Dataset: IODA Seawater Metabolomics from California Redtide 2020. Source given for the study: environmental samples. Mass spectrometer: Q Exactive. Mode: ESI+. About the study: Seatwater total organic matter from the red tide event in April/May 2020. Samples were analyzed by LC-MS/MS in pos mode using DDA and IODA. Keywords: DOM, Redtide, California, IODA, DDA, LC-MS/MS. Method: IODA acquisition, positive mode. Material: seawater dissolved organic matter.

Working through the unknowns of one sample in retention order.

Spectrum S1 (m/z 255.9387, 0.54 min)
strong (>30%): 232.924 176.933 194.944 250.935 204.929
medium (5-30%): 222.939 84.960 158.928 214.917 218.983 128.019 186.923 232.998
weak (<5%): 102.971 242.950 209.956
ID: Likely inorganic or metal-containing ion. (p = 0.80)

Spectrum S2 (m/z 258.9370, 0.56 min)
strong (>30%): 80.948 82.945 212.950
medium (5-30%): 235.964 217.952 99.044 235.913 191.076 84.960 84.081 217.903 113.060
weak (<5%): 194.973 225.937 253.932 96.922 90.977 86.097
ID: Likely inorganic or metal-containing ion. (p = 0.80)

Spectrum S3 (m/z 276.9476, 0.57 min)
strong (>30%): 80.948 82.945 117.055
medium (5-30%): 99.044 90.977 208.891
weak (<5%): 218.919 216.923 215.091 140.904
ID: Likely inorganic or metal-containing ion. (p = 0.80)

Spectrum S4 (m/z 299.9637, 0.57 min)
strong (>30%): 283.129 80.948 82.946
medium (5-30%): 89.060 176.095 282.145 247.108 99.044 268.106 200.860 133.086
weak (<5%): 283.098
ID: Fragments with one fitting formula: 99.044 C5H7O2+, 89.060 C4H9O2+. No formula scored well. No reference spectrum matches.

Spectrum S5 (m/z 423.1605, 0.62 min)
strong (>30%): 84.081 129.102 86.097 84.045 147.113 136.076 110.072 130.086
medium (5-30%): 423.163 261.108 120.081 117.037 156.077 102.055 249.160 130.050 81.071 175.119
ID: Precursor loses C6H10O5 to 261.108. Fragments with one fitting formula: 156.077 C6H10N3O2+, 147.113 C6H15N2O2+, 136.076 C8H10NO+, 130.086 C6H12NO2+, 130.050 C5H8NO3+, 129.102 C6H13N2O+, 120.081 C8H10N+, 110.072 C5H8N3+, 102.055 C4H8NO2+, 86.097 C5H12N+, 84.081 C5H10N+, 84.045 C4H6NO+, 81.071 C6H9+. No formula scored well. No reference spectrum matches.

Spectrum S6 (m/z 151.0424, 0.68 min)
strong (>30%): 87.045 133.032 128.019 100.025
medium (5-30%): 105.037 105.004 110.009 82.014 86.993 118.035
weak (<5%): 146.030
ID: Likely formula C5H10O3S ([M+H]+, ion C5H11O3S+). (p = 0.78).
Assigned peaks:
133.032: C5H9O2S+
105.037: C4H9OS+
87.045: C4H7O2+

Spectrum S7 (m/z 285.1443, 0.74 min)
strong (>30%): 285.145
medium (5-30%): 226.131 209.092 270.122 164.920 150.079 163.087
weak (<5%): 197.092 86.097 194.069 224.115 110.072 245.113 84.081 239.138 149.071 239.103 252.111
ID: [M+H]+ of C13H20N2O5, probably Palythene, CC=CNC1=C(OC)C(=NCC(=O)O)CC(O)(CO)C1. (p = 0.71).
Assigned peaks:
285.145: C13H21N2O5+ precursor
270.122: C12H18N2O5+•
252.111: C12H16N2O4+•
245.113: C10H17N2O5+
239.103: C11H15N2O4+
226.131: C11H18N2O3+•
224.115: C11H16N2O3+•
209.092: C10H13N2O3+
197.092: C9H13N2O3+
194.069: C9H10N2O3+•
163.087: C9H11N2O+
150.079: C8H10N2O+•
149.071: C8H9N2O+
86.097: C5H12N+
84.081: C5H10N+
Possible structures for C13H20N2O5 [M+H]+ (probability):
Palythene, CC=CNC1=C(OC)C(=NCC(=O)O)CC(O)(CO)C1: 0.71
none of these: 0.29

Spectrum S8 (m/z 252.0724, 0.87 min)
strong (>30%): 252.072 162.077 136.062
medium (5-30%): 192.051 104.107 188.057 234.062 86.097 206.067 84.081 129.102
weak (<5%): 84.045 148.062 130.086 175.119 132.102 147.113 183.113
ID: [M+H]+ of C9H9N5O4; best candidate, uncertain: 2-(9H-purin-6-ylamino)butanedioic acid, O=C(O)CC(Nc1ncnc2[nH]cnc12)C(=O)O. (p = 0.67).
Assigned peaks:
252.072: C9H10N5O4+ precursor
234.062: C9H8N5O3+
206.067: C8H8N5O2+
192.051: C7H6N5O2+
188.057: C8H6N5O+
162.077: C7H8N5+
148.062: C6H6N5+
136.062: C5H6N5+
84.045: C4H6NO+
Possible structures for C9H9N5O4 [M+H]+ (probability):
2-(9H-purin-6-ylamino)butanedioic acid, O=C(O)CC(Nc1ncnc2[nH]cnc12)C(=O)O: 0.67
none of these: 0.33

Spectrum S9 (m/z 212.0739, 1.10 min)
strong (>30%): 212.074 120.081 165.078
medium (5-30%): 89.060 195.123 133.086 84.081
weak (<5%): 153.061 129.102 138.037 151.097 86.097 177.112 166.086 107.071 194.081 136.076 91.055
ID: Candidate ion formulas, none certain: C10H14NO2S+ 0.87. The first would be C10H13NO2S as [M+H]+. If C10H14NO2S+: peaks explained: 120.081 C8H10N+, 84.081 C5H10N+. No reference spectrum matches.

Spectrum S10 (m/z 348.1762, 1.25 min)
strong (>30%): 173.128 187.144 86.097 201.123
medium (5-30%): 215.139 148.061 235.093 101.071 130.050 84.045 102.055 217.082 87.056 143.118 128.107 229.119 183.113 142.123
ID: Likely formula C14H25N3O7 ([M+H]+, ion C14H26N3O7+). Class: Polypeptides. (p = 0.97).
Assigned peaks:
235.093: C8H15N2O6+
229.119: C10H17N2O4+
217.082: C8H13N2O5+
215.139: C10H19N2O3+
201.123: C9H17N2O3+
187.144: C9H19N2O2+
183.113: C9H15N2O2+
173.128: C8H17N2O2+
148.061: C5H10NO4+
143.118: C7H15N2O+
142.123: C8H16NO+
130.050: C5H8NO3+
128.107: C7H14NO+
102.055: C4H8NO2+
101.071: C4H9N2O+
87.056: C3H7N2O+
86.097: C5H12N+
84.045: C4H6NO+
Possible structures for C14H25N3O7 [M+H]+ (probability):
Leu-Ser-Glu, CC(C)CC(N)C(=O)NC(CO)C(=O)NC(CCC(=O)O)C(=O)O: 0.17
none of these: 0.83

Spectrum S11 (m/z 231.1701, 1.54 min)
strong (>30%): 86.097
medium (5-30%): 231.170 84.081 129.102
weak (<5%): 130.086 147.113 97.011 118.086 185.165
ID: [M+H]+ of C11H22N2O3; a weak lead is H-Ile-Val-OH, CCC(C)C(N)C(=O)NC(C(=O)O)C(C)C or something close to it. (p = 0.56).
Assigned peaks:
231.170: C11H23N2O3+ precursor
129.102: C6H13N2O+
86.097: C5H12N+
84.081: C5H10N+
Possible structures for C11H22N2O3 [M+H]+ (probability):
H-Ile-Val-OH, CCC(C)C(N)C(=O)NC(C(=O)O)C(C)C: 0.25
Leucylvaline, CC(C)CC(N)C(=O)NC(C(=O)O)C(C)C: 0.06
none of these: 0.69

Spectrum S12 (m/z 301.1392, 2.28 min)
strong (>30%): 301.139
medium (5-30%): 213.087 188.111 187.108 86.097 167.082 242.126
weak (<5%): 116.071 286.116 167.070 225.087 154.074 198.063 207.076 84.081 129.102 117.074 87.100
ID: Best ion formula, uncertain: C13H21N2O6+. (p = 0.61).
Assigned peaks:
301.139: C13H21N2O6+ precursor
286.116: C12H18N2O6+•
242.126: C11H18N2O4+•
225.087: C10H13N2O4+
213.087: C9H13N2O4+
207.076: C10H11N2O3+
187.108: C8H15N2O3+
167.082: C8H11N2O2+
167.070: C9H11O3+
154.074: C7H10N2O2+•
129.102: C6H13N2O+
116.071: C5H10NO2+
86.097: C5H12N+
84.081: C5H10N+

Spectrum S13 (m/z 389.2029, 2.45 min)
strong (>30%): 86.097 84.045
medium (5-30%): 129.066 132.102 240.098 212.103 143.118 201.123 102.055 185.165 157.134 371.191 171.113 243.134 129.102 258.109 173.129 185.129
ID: Likely formula C16H28N4O7 ([M+H]+, ion C16H29N4O7+). This scan alone may not settle the call. (p = 0.89).
Assigned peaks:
258.109: C10H16N3O5+
243.134: C11H19N2O4+
240.098: C10H14N3O4+
212.103: C9H14N3O3+
201.123: C9H17N2O3+
185.165: C10H21N2O+
185.129: C9H17N2O2+
173.129: C8H17N2O2+
171.113: C8H15N2O2+
157.134: C8H17N2O+
143.118: C7H15N2O+
132.102: C6H14NO2+
129.102: C6H13N2O+
129.066: C5H9N2O2+
102.055: C4H8NO2+
86.097: C5H12N+
84.045: C4H6NO+

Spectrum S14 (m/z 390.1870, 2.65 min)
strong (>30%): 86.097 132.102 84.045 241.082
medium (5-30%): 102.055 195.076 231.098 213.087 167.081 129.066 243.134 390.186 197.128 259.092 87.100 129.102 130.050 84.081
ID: [M+H]+ of C16H27N3O8; a weak lead is Glu-Glu-Leu, CC(C)CC(NC(=O)C(CCC(=O)O)NC(=O)C(N)CCC(=O)O)C(=O)O or something close to it. (p = 0.52).
Assigned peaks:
390.186: C16H28N3O8+ precursor
243.134: C11H19N2O4+
241.082: C10H13N2O5+
231.098: C9H15N2O5+
213.087: C9H13N2O4+
197.128: C10H17N2O2+
195.076: C9H11N2O3+
167.081: C8H11N2O2+
132.102: C6H14NO2+
130.050: C5H8NO3+
129.102: C6H13N2O+
129.066: C5H9N2O2+
102.055: C4H8NO2+
86.097: C5H12N+
84.081: C5H10N+
84.045: C4H6NO+
Possible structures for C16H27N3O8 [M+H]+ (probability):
Glu-Glu-Leu, CC(C)CC(NC(=O)C(CCC(=O)O)NC(=O)C(N)CCC(=O)O)C(=O)O: 0.34
Glu-Glu-Ile, CCC(C)C(NC(=O)C(CCC(=O)O)NC(=O)C(N)CCC(=O)O)C(=O)O: 0.10
none of these: 0.56

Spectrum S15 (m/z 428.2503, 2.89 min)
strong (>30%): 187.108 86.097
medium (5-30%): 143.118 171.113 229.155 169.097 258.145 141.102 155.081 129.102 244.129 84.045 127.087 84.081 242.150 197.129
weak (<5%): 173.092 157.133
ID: Best ion formula, uncertain: C19H34N5O6+. (p = 0.65).
Assigned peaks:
258.145: C11H20N3O4+
244.129: C10H18N3O4+
242.150: C11H20N3O3+
229.155: C11H21N2O3+
197.129: C10H17N2O2+
187.108: C8H15N2O3+
173.092: C7H13N2O3+
171.113: C8H15N2O2+
169.097: C8H13N2O2+
155.081: C7H11N2O2+
143.118: C7H15N2O+
141.102: C7H13N2O+
129.102: C6H13N2O+
127.087: C6H11N2O+
86.097: C5H12N+
84.081: C5H10N+
84.045: C4H6NO+

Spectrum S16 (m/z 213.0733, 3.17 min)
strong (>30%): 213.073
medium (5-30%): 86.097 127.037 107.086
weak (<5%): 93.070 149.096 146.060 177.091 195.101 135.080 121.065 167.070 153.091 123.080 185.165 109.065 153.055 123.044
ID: No formula scored well. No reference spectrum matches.

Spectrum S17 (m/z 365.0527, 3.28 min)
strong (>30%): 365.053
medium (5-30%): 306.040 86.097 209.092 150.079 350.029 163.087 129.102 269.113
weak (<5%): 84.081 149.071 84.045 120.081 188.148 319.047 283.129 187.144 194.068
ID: Precursor loses CH2O2 to 319.047. Fragments with one fitting formula: 129.102 C6H13N2O+, 120.081 C8H10N+, 86.097 C5H12N+, 84.081 C5H10N+, 84.045 C4H6NO+. Candidate ion formulas, none certain: C16H14ClN2O6+ 0.22; C15H14N2O7P+ 0.14. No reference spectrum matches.

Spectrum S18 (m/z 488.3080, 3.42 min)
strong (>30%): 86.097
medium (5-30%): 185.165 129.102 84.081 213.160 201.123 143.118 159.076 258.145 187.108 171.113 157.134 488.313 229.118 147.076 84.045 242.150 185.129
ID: Likely formula C22H41N5O7 ([M+H]+, ion C22H42N5O7+). (p = 0.80).
Assigned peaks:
488.313: C22H42N5O7+ precursor
258.145: C11H20N3O4+
242.150: C11H20N3O3+
229.118: C10H17N2O4+
213.160: C11H21N2O2+
201.123: C9H17N2O3+
187.108: C8H15N2O3+
185.165: C10H21N2O+
185.129: C9H17N2O2+
171.113: C8H15N2O2+
159.076: C6H11N2O3+
157.134: C8H17N2O+
147.076: C5H11N2O3+
143.118: C7H15N2O+
129.102: C6H13N2O+
86.097: C5H12N+
84.081: C5H10N+
84.045: C4H6NO+

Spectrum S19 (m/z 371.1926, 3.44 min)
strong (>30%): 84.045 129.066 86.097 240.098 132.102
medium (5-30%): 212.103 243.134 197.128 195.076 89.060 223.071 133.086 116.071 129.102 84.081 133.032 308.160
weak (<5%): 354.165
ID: Likely formula C16H26N4O6 ([M+H]+, ion C16H27N4O6+). (p = 0.81).
Assigned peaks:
354.165: C16H24N3O6+
308.160: C15H22N3O4+
243.134: C11H19N2O4+
240.098: C10H14N3O4+
223.071: C10H11N2O4+
212.103: C9H14N3O3+
197.128: C10H17N2O2+
195.076: C9H11N2O3+
132.102: C6H14NO2+
129.102: C6H13N2O+
129.066: C5H9N2O2+
116.071: C5H10NO2+
89.060: C4H9O2+
86.097: C5H12N+
84.081: C5H10N+
84.045: C4H6NO+
Possible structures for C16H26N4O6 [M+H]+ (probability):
CC(C)CC(NC(=O)C(CCC(N)=O)NC(=O)C1CCC(=O)N1)C(=O)O (in silico): 0.09
CCC(C)C(NC(=O)C(CCC(N)=O)NC(=O)C1CCC(=O)N1)C(=O)O (in silico): 0.03
none of these: 0.88

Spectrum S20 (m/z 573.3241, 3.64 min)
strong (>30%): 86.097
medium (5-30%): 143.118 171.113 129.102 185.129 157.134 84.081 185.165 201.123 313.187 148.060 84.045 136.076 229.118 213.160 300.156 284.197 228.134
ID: Likely formula C25H44N6O9 ([M+H]+, ion C25H45N6O9+). (p = 0.81).
Assigned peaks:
313.187: C14H25N4O4+
300.156: C13H22N3O5+
284.197: C14H26N3O3+
229.118: C10H17N2O4+
228.134: C10H18N3O3+
213.160: C11H21N2O2+
201.123: C9H17N2O3+
185.165: C10H21N2O+
185.129: C9H17N2O2+
171.113: C8H15N2O2+
157.134: C8H17N2O+
148.060: C5H10NO4+
143.118: C7H15N2O+
136.076: C8H10NO+
129.102: C6H13N2O+
86.097: C5H12N+
84.081: C5H10N+
84.045: C4H6NO+

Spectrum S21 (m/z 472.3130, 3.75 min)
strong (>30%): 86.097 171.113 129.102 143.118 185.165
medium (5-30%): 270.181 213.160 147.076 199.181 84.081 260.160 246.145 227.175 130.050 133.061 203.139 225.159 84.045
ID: Likely formula C22H41N5O6 ([M+H]+, ion C22H42N5O6+). (p = 0.88).
Assigned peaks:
270.181: C13H24N3O3+
260.160: C11H22N3O4+
246.145: C10H20N3O4+
227.175: C12H23N2O2+
225.159: C12H21N2O2+
213.160: C11H21N2O2+
203.139: C9H19N2O3+
199.181: C11H23N2O+
185.165: C10H21N2O+
171.113: C8H15N2O2+
147.076: C5H11N2O3+
143.118: C7H15N2O+
133.061: C4H9N2O3+
130.050: C5H8NO3+
129.102: C6H13N2O+
86.097: C5H12N+
84.081: C5H10N+
84.045: C4H6NO+

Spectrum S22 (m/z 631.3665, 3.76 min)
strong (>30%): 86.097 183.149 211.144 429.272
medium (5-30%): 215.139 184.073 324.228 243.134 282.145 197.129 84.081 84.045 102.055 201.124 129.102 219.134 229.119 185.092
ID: Fragments with one fitting formula: 129.102 C6H13N2O+, 102.055 C4H8NO2+, 86.097 C5H12N+, 84.081 C5H10N+, 84.045 C4H6NO+. No formula scored well. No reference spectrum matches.

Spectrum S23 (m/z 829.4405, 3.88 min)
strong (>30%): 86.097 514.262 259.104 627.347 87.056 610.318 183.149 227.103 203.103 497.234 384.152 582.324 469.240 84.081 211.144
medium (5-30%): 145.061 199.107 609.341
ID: Fragments with one fitting formula: 145.061 C5H9N2O3+, 87.056 C3H7N2O+, 86.097 C5H12N+, 84.081 C5H10N+. No formula scored well. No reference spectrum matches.

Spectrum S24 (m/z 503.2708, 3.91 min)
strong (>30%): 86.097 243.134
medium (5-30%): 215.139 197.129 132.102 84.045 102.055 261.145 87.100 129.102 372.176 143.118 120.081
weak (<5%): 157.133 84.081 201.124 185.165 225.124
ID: [M+H]+ of C22H38N4O9; a weak lead is CC(C)CC(N)C(=O)NC(CCC(=O)O)C(=O)NC(CCC(=O)O)C(=O)NC(CC(C)C)C(=O)O or something close to it. Class: Polypeptides. (p = 0.52).
Assigned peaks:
372.176: C16H26N3O7+
261.145: C11H21N2O5+
243.134: C11H19N2O4+
215.139: C10H19N2O3+
197.129: C10H17N2O2+
157.133: C8H17N2O+
143.118: C7H15N2O+
132.102: C6H14NO2+
129.102: C6H13N2O+
120.081: C8H10N+
102.055: C4H8NO2+
86.097: C5H12N+
84.081: C5H10N+
84.045: C4H6NO+
Possible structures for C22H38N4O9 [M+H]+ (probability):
CC(C)CC(N)C(=O)NC(CCC(=O)O)C(=O)NC(CCC(=O)O)C(=O)NC(CC(C)C)C(=O)O: 0.34
none of these: 0.66

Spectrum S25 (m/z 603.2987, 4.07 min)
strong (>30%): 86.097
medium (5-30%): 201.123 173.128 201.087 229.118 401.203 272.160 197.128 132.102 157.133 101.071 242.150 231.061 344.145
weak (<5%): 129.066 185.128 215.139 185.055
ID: Likely formula C25H42N6O11 ([M+H]+, ion C25H43N6O11+). (p = 0.82).
Assigned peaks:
344.145: C14H22N3O7+
272.160: C12H22N3O4+
242.150: C11H20N3O3+
231.061: C8H11N2O6+
229.118: C10H17N2O4+
215.139: C10H19N2O3+
201.123: C9H17N2O3+
201.087: C8H13N2O4+
197.128: C10H17N2O2+
185.128: C9H17N2O2+
185.055: C7H9N2O4+
173.128: C8H17N2O2+
157.133: C8H17N2O+
132.102: C6H14NO2+
129.066: C5H9N2O2+
101.071: C4H9N2O+
86.097: C5H12N+
